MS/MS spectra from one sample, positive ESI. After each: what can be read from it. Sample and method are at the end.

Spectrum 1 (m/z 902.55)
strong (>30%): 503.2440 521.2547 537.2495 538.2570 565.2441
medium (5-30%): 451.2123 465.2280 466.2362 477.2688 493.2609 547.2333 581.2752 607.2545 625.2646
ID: Tentative composition C55H73N4O7+. What was isolated is the M+1 isotope of that ion. Confidence 0.64. Elutes at 557 s.

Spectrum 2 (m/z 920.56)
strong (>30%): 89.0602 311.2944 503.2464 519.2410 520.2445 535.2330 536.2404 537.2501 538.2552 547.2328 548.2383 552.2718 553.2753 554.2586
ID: Tentative composition C55H75N4O8+. What was isolated is the M+1 isotope of that ion. Confidence 0.54. Elutes at 556 s.

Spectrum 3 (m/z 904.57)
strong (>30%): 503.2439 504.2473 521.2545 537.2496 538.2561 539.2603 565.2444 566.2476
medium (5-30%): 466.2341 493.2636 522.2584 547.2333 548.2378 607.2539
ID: [M+H]+ of C55H74N4O7; a weak lead is C=Cc1c(C)c2cc3nc(c4c5nc(cc6[nH]c(cc1[nH]2)c(C)c6CC)C(C)=C5C(=O)OC4(O)C(=O)OC)C(CCC(=O)OCC=C(C)CCCC(C)CCCC(C)CCCC(C)C)C3C or something close to it. Class: Tetrapyrroles and derivatives. What was isolated is the M+1 isotope of that ion. Confidence 0.50. Elutes at 557 s.

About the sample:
Source: Euphorbiaceae
Instrument: Q-Exactive Plus
Preparation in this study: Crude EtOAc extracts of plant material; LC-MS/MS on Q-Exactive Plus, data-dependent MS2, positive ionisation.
Sample: setting: New Caledonia; material: plant crude extract; extract: ethyl acetate; method: Q-Exactive Plus, ddMS2, positive mode
Data set: New Caledonian Euphorbiaceae part2
